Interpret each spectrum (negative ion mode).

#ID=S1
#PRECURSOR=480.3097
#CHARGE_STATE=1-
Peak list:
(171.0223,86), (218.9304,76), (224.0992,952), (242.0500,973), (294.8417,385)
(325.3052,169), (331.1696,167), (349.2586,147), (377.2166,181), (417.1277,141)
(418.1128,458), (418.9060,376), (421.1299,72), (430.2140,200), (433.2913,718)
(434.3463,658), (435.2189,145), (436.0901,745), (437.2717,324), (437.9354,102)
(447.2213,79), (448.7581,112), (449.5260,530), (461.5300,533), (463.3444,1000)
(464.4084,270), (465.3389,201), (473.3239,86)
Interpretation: Tentative composition C23H47NO7P-. Much of the strong signal is not assigned to this ion. The spectrum may be mixed. It comes off at 94.2 min. Energy setting: 35.

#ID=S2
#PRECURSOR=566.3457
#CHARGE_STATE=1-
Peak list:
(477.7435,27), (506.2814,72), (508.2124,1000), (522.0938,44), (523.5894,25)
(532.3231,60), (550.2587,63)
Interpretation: Tentative composition C27H53NO9P-. This scan alone may not settle the call. Much of the strong signal is not assigned to this ion. It comes off at 94.2 min. Energy setting: 35.

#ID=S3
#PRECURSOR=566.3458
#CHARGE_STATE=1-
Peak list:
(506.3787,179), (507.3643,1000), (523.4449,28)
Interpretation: Tentative composition C27H53NO9P-. This scan alone may not settle the call. Much of the strong signal is not assigned to this ion. It comes off at 94.3 min. Energy setting: 35.

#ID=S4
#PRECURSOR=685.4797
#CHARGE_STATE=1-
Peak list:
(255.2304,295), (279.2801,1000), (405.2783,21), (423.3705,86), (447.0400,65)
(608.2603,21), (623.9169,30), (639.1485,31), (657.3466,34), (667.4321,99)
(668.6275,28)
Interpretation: The ion is C38H70O8P-. This scan alone may not settle the call. Much of the strong signal is not assigned to this ion. It comes off at 94.5 min. Energy setting: 35.

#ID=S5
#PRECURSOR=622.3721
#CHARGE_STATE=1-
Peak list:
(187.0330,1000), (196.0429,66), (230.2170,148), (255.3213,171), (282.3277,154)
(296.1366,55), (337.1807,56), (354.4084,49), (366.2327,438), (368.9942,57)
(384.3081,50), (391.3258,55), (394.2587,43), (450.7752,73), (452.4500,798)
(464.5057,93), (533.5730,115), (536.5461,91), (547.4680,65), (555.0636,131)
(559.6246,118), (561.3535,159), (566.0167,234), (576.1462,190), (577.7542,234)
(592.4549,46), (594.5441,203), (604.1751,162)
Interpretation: Tentative composition C30H57NO10P-. Much of the strong signal is not assigned to this ion. It comes off at 94.5 min. Energy setting: 35.

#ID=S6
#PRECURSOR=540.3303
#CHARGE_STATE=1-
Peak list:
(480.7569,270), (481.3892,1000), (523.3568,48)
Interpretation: Tentative composition C25H51NO9P-. Much of the strong signal is not assigned to this ion. It comes off at 94.6 min. Energy setting: 35.

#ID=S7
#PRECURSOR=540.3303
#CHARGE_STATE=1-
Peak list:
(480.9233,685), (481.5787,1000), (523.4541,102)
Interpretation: Tentative composition C25H51NO9P-. Much of the strong signal is not assigned to this ion. It comes off at 94.6 min. Energy setting: 35.

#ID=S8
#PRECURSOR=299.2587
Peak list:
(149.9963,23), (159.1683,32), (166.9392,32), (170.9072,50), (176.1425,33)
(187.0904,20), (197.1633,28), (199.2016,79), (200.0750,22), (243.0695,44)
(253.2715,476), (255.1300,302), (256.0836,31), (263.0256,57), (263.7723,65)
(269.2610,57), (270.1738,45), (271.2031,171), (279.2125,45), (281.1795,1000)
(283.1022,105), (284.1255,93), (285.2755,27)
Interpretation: Tentative composition C18H35O3-. Much of the strong signal is not assigned to this ion. It comes off at 94.7 min. Energy setting: 35.

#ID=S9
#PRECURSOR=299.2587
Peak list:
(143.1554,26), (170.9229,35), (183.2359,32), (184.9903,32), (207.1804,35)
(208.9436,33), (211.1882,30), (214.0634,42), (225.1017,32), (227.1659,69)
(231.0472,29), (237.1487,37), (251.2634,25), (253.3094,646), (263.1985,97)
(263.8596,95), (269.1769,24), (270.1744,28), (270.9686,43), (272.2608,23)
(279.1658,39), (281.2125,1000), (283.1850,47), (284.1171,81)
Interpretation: Tentative composition C18H35O3-. Much of the strong signal is not assigned to this ion. It comes off at 94.8 min. Energy setting: 35.

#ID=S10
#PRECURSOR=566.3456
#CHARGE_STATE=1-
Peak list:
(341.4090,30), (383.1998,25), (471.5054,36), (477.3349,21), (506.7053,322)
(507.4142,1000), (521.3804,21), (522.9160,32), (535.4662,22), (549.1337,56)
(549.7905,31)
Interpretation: Tentative composition C27H53NO9P-. This scan alone may not settle the call. Much of the strong signal is not assigned to this ion. It comes off at 94.8 min. Energy setting: 35.

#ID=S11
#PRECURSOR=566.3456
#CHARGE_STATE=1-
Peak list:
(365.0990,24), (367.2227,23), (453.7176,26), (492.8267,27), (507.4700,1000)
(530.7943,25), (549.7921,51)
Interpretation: Tentative composition C27H53NO9P-. This scan alone may not settle the call. Much of the strong signal is not assigned to this ion. It comes off at 94.9 min. Energy setting: 35.

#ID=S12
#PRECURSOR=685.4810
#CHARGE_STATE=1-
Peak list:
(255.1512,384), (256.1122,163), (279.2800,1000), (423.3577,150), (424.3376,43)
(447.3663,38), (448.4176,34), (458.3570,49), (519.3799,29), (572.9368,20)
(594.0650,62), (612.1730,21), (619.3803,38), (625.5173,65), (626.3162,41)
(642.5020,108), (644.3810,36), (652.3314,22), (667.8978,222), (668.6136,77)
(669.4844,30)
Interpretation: Tentative formulas, best first: C40H65N2O7-, score 0.16. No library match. It comes off at 94.9 min. Energy setting: 35.

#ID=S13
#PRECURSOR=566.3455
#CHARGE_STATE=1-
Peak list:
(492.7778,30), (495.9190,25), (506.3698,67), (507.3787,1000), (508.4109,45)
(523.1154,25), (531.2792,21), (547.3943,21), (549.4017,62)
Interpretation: Tentative composition C27H53NO9P-. This scan alone may not settle the call. It comes off at 94.9 min. Energy setting: 35.

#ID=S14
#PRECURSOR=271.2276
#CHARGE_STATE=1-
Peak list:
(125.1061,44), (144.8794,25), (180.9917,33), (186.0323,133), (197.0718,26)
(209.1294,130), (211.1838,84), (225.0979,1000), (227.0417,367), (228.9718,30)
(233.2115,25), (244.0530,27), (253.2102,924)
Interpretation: Tentative composition C16H31O3-. This scan alone may not settle the call. Much of the strong signal is not assigned to this ion. It comes off at 94.9 min. Energy setting: 35.

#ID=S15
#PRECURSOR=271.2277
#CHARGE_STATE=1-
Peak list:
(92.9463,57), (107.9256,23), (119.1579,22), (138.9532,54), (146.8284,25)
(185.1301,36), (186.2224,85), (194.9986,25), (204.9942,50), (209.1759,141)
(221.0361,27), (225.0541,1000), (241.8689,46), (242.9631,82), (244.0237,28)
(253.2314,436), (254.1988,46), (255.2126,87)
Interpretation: Tentative composition C16H31O3-. This scan alone may not settle the call. Much of the strong signal is not assigned to this ion. It comes off at 95.0 min. Energy setting: 35.

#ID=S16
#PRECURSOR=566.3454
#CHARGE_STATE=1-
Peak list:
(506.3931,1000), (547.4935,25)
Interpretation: Tentative composition C27H53NO9P-. This scan alone may not settle the call. Much of the strong signal is not assigned to this ion. It comes off at 95.1 min. Energy setting: 35.

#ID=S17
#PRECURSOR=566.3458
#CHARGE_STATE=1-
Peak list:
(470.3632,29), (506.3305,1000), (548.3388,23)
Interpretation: Tentative composition C27H53NO9P-. It comes off at 95.2 min. Energy setting: 35.

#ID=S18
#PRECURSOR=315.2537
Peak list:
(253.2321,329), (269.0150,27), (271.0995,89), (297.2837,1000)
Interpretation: Tentative composition C18H35O4-. Much of the strong signal is not assigned to this ion. It comes off at 95.2 min. Energy setting: 35.

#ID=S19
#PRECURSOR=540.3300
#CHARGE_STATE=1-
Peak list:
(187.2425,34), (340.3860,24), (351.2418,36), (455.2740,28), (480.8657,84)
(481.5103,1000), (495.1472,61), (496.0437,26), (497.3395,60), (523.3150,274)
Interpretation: Tentative composition C25H51NO9P-. This scan alone may not settle the call. Much of the strong signal is not assigned to this ion. It comes off at 95.2 min. Energy setting: 35.

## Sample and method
Listed for the study as a whole: Petroselinum crispum, blank sample
Mass spectrometer: LTQ-FT (Thermo Fisher Scientific)
This injection: treatment: cultivation shelf grown; cultivar: Paramount; tissue: root; organism: Petroselinum crispum
Title: LC-MS analysis of parsley
Accession: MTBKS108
